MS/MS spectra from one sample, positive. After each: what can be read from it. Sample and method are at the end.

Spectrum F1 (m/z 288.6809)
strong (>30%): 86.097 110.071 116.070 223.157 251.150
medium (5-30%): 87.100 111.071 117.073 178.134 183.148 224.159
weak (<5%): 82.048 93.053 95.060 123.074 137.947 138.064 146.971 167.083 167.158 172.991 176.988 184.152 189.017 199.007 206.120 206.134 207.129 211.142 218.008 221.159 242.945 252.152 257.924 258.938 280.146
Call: By mass alone: 86.097 C5H12N+. Often a marker: 86.097 (leucine or isoleucine immonium); isomers are possible. It comes off at 671 s.

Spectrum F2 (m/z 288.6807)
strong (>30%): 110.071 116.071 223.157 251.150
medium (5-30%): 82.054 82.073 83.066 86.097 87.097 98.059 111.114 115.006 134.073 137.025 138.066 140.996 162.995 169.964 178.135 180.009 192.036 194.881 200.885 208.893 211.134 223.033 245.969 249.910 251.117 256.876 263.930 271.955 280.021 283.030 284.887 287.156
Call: By mass alone: 86.097 C5H12N+. Often a marker: 86.097 (leucine or isoleucine immonium); isomers are possible. It comes off at 672 s.

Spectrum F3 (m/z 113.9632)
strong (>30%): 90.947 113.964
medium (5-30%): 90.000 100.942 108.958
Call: Reads as iron adduct ion (FeC2H4NO+). This scan alone may not settle the call. It comes off at 677 s.

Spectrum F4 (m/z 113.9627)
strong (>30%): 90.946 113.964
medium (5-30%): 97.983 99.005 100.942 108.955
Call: Reads as iron adduct ion (FeC2H4NO+). This scan alone may not settle the call. It comes off at 678 s.

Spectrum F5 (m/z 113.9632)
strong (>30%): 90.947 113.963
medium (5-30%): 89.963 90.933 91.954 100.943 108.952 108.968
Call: Reads as iron adduct ion (FeC2H4NO+). This scan alone may not settle the call. It comes off at 679 s.

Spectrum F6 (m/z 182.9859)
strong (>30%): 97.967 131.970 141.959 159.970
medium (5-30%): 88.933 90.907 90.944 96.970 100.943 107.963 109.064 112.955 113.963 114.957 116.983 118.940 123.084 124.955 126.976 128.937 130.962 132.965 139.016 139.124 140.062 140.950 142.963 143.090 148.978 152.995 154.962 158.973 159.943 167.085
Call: Likely inorganic or metal-containing ion. This scan alone may not settle the call. It comes off at 681 s.

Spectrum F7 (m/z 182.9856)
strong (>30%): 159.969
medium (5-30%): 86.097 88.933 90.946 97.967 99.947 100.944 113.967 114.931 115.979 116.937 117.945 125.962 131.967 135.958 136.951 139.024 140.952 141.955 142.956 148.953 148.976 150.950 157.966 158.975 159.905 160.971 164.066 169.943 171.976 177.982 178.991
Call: Likely inorganic or metal-containing ion. This scan alone may not settle the call. It comes off at 684 s.

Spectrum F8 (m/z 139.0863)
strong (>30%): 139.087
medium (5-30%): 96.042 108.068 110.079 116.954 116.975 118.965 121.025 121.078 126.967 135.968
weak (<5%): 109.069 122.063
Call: Tentative composition C7H11N2O+. It comes off at 688 s.

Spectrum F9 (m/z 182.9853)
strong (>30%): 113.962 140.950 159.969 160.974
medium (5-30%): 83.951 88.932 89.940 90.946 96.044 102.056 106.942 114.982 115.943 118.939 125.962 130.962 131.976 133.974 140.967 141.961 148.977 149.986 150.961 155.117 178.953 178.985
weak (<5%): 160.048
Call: Likely inorganic or metal-containing ion. This scan alone may not settle the call. It comes off at 688 s.

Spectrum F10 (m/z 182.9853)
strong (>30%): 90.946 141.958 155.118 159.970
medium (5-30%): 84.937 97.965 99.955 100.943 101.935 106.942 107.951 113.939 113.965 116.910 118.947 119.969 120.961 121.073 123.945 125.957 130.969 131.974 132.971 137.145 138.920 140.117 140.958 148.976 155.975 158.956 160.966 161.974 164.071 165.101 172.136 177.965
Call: Likely inorganic or metal-containing ion. This scan alone may not settle the call. It comes off at 689 s.

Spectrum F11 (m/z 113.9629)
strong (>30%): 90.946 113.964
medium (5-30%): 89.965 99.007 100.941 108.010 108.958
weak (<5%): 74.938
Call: Reads as iron adduct ion (FeC2H4NO+). This scan alone may not settle the call. It comes off at 691 s.

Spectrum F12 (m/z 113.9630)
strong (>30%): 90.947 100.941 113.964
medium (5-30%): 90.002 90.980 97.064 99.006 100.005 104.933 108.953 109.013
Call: Likely inorganic or metal-containing ion. It comes off at 693 s.

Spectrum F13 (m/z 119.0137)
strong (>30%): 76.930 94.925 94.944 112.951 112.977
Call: Likely inorganic or metal-containing ion. It comes off at 694 s.

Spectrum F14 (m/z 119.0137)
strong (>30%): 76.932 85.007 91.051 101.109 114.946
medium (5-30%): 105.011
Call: Likely inorganic or metal-containing ion. This scan alone may not settle the call. It comes off at 695 s.

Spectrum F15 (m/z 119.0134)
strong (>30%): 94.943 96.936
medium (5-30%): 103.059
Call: Likely inorganic or metal-containing ion. This scan alone may not settle the call. It comes off at 696 s.

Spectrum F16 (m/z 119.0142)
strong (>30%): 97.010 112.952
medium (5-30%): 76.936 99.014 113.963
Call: Likely inorganic or metal-containing ion. This scan alone may not settle the call. It comes off at 698 s.

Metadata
Species: Escherichia coli
Instrument: maXis 4G
Sample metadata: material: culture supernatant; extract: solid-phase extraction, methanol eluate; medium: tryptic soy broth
Study: AMG Bloom Attack
